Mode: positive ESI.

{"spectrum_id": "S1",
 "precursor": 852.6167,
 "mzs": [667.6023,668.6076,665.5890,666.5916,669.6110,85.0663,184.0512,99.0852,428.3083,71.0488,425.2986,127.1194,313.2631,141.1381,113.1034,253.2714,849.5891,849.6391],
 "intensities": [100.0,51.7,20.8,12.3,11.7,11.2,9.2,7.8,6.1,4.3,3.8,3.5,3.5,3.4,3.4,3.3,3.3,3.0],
 "label": ["C45H79O3+ (C3H8NO6P lost)","C45H80O3+•","C45H77O3+ (C3H10NO6P lost)","","","","","","","C4H7O+","","","","","","","",""]}
Assignment: Best ion formula, uncertain: C48H87NO9P+. Confidence 0.52. RT 8.4 min.

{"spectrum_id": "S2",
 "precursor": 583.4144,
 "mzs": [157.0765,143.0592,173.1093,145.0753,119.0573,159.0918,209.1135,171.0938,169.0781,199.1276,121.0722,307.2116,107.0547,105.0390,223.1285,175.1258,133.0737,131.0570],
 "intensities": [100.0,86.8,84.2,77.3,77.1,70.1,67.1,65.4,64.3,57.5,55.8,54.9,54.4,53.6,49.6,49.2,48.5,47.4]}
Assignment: Fragments with one fitting formula: 159.0918 C10H11N2+, 157.0765 C10H9N2+. Possible markers: 159.0918 (tryptophan immonium). Formula: undetermined. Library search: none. RT 8.5 min.

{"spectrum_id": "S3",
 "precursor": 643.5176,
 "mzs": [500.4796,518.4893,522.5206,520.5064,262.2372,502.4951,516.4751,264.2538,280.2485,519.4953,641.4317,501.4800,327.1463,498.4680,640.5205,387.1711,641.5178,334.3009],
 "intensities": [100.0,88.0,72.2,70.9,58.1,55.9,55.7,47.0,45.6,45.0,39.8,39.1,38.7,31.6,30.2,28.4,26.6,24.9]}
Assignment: Formula: undetermined. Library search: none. RT 8.6 min.

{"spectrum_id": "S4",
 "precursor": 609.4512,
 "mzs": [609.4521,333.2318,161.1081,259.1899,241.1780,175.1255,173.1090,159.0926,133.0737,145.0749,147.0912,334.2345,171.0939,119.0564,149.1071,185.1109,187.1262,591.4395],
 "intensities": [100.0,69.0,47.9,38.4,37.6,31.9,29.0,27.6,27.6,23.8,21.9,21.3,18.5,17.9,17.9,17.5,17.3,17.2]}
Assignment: Mass differences fit H2O to 591.4395. Fragments with one fitting formula: 149.1071 C9H13N2+, 147.0912 C9H11N2+. Formula: undetermined. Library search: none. RT 8.7 min.

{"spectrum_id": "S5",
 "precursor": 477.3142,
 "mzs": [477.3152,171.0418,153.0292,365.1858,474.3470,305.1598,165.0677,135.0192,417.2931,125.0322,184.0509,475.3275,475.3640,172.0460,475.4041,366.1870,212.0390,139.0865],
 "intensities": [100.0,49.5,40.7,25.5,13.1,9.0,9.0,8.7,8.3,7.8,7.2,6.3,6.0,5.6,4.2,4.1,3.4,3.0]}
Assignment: Mass differences fit C2H4O2 to 417.2931. Fragments with one fitting formula: 153.0292 C6H5N2O3+, 139.0865 C7H11N2O+. Formula: undetermined. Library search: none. RT 8.7 min.

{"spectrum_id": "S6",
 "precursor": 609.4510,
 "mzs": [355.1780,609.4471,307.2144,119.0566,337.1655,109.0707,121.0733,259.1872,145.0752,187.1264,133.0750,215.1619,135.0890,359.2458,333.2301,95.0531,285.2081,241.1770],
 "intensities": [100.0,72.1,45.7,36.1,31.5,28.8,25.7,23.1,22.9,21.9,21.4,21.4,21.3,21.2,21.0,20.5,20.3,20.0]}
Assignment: Formula: undetermined. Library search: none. RT 8.7 min.

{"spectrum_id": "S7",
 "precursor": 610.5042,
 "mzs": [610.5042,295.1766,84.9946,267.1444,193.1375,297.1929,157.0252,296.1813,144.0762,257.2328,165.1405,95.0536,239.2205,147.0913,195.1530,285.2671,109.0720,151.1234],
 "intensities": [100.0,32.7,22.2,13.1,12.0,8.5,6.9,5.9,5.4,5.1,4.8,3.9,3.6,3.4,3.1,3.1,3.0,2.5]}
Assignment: Fragments with one fitting formula: 151.1234 C9H15N2+, 147.0913 C9H11N2+, 144.0762 C5H10N3O2+. Formula: undetermined. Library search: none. RT 9.0 min.

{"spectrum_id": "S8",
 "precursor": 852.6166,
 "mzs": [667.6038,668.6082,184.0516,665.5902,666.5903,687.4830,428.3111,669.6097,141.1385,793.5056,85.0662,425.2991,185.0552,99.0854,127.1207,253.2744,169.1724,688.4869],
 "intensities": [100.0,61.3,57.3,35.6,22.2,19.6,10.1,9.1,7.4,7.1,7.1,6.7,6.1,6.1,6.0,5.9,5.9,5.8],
 "label": ["C45H79O3+ (C3H8NO6P lost)","C41H83NO3P+ (C7H4O6 lost)","","","","","","","","","","","","","","","",""]}
Assignment: Best ion formula, uncertain: C48H87NO9P+. Confidence 0.52. RT 9.1 min.

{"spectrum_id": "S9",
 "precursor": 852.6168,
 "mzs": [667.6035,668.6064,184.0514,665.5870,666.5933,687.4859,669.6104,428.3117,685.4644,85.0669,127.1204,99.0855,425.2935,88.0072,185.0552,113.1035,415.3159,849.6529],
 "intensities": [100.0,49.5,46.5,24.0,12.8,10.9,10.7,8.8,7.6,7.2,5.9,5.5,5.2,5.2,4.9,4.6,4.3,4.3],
 "label": ["C45H79O3+ (C3H8NO6P lost)","","","C45H77O3+ (C3H10NO6P lost)","C41H81NO3P+ (C7H6O6 lost)","C37H70NO8P+•","","","","","","","","","","","",""]}
Assignment: Best ion formula, uncertain: C48H87NO9P+. Confidence 0.52. RT 9.2 min.

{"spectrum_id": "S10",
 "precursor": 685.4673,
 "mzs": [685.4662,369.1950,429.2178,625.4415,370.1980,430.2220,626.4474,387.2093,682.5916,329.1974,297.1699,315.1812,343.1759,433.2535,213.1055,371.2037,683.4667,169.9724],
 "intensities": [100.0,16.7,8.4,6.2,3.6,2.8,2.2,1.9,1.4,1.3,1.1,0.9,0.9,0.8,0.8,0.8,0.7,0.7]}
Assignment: Best ion formula, uncertain: C39H66NaO8+. This scan alone may not settle the call. RT 9.2 min.

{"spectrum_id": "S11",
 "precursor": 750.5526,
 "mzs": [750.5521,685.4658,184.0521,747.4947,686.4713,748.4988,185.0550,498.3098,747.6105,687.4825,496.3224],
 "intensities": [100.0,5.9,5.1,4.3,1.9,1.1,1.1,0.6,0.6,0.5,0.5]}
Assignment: Best ion formula, uncertain: C41H77NNaO9+. Another ion of the same compound would help confirm this. RT 9.2 min.

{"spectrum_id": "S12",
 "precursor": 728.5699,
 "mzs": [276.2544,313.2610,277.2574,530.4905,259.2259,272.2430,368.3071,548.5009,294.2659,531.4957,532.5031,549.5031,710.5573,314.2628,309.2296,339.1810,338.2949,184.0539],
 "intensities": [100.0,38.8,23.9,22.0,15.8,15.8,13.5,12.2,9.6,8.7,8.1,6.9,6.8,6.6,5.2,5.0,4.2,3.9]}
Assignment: Best ion formula, uncertain: C41H78NO9+. RT 9.3 min.

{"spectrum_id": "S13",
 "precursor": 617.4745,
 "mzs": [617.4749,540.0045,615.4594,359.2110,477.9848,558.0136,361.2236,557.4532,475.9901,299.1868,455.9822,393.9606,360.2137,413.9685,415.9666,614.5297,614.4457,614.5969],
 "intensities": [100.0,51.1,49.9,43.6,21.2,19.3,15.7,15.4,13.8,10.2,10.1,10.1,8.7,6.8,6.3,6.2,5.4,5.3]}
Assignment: Mass differences fit C2H4O2 to 557.4532. Formula: undetermined. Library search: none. RT 9.4 min.

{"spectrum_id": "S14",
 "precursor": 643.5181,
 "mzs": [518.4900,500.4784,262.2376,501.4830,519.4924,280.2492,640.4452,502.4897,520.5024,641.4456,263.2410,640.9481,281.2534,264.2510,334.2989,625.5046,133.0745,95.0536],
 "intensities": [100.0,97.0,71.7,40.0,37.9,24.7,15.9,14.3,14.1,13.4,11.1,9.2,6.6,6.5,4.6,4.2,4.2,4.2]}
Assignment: Best ion formula, uncertain: C36H72N2O5P+. Another ion of the same compound would help confirm this. RT 9.5 min.

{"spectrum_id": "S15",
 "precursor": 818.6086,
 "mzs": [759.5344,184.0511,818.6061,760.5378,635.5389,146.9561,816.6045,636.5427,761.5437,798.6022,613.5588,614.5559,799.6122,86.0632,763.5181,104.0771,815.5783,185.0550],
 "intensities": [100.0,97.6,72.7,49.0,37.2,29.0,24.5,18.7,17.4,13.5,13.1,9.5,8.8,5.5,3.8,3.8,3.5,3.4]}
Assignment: Mass differences fit HF to 798.6022, C3H9N to 759.5344. Formula: undetermined. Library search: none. RT 9.7 min.

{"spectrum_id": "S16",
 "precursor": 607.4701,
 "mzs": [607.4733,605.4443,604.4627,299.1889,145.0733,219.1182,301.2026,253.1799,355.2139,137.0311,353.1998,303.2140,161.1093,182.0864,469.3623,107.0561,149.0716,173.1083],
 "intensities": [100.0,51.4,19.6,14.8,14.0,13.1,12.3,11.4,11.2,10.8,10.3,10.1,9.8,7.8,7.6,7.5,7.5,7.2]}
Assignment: Formula: undetermined. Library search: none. RT 9.7 min.

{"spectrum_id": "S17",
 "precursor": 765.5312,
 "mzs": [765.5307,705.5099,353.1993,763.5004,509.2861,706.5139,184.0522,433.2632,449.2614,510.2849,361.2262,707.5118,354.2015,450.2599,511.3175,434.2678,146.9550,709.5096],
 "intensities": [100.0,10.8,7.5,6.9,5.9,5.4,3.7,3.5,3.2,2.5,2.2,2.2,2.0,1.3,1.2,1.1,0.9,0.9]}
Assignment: Mass differences fit C2H4O2 to 705.5099. Formula: undetermined. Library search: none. RT 9.7 min.

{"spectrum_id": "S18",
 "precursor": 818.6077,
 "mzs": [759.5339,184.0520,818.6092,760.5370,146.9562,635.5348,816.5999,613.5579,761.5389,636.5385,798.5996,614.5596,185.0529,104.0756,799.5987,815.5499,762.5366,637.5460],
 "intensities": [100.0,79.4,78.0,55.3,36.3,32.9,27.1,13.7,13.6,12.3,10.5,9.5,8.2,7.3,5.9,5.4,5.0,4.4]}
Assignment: Mass differences fit HF to 798.5996, C3H9N to 759.5339. Formula: undetermined. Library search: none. RT 9.7 min.

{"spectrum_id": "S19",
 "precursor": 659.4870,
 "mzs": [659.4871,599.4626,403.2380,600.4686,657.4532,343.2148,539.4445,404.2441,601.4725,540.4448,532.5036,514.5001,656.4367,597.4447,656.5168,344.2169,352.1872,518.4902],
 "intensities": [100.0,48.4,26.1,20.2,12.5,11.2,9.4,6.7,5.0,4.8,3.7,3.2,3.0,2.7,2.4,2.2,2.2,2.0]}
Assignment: Best ion formula, uncertain: C38H68NaO7+. RT 9.9 min.

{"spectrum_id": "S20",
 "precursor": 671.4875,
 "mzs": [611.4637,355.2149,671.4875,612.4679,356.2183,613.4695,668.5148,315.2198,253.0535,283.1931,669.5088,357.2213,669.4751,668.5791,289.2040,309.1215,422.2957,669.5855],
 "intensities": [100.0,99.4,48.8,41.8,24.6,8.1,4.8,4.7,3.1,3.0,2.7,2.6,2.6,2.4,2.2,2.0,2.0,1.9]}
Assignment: [M+Na]+ of C39H68O7; a weak lead is Uvaricin, CCCCCCCCCCC(OC(C)=O)C1CCC(C2CCC(C(O)CCCCCCCCCCCCC3=CC(C)OC3=O)O2)O1 or something close to it. RT 10.0 min.

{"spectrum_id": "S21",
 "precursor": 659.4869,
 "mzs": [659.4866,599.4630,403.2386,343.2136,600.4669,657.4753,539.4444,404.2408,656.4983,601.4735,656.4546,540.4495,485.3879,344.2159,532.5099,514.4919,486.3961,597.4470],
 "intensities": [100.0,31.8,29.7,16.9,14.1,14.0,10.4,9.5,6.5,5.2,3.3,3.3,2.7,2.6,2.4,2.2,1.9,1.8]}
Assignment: Best ion formula, uncertain: C38H68NaO7+. RT 10.0 min.

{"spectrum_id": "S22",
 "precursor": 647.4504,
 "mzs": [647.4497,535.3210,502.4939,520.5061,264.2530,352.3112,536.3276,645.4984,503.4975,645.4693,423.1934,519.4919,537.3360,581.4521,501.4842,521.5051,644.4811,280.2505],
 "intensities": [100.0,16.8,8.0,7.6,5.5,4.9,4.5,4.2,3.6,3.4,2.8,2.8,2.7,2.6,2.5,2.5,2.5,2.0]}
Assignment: Best ion formula, uncertain: C36H64NaO8+. This scan alone may not settle the call. RT 10.0 min.

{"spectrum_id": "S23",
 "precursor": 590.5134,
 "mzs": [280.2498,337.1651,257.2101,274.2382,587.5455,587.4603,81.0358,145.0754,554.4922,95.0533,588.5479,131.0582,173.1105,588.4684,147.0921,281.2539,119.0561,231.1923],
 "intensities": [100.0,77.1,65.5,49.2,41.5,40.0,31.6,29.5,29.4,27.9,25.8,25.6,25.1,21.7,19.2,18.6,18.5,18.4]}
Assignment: Mass differences fit 2 H2O to 554.4922. Fragments with one fitting formula: 147.0921 C9H11N2+, 145.0754 C9H9N2+. Formula: undetermined. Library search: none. RT 10.1 min.

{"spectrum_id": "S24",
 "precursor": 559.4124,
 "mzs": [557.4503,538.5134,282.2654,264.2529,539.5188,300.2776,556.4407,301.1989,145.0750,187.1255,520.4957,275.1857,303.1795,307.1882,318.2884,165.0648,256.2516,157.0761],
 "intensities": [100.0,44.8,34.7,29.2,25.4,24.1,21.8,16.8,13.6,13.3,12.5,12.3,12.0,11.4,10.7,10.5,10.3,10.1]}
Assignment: Fragments with one fitting formula: 157.0761 C10H9N2+. Formula: undetermined. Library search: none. RT 10.2 min.

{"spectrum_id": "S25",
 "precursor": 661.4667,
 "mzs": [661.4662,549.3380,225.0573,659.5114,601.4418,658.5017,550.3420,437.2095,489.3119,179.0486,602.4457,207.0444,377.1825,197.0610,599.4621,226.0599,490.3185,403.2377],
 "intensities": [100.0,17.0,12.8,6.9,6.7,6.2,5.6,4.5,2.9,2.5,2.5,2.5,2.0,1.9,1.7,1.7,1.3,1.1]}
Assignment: Best ion formula, uncertain: C37H66NaO8+. RT 10.2 min.

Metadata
Source: Sarcophyton glaucum
Instrument: maXis
Preparation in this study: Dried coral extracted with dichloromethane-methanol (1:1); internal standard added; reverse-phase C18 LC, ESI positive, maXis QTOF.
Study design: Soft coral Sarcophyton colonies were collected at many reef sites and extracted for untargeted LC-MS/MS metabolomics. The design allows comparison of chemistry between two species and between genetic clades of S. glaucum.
Sample metadata: material: soft coral tissue, dried; genotype: clade F; method: C18 reverse phase, ESI positive, maXis; latitude and longitude as deposited: 7.27 N, 134.53 E; extract: dichloromethane-methanol (1:1)
Title: Sarcophyton coral samples from Palau
Keywords: coral
Accession: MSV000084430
